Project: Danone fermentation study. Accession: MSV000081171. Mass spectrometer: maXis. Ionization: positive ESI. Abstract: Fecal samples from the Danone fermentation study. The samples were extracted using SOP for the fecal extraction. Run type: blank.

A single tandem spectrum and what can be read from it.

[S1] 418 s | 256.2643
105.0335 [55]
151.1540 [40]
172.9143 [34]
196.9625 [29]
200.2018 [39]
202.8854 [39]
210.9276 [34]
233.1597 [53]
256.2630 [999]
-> The ion is C16H34NO+. This scan alone may not settle the call.
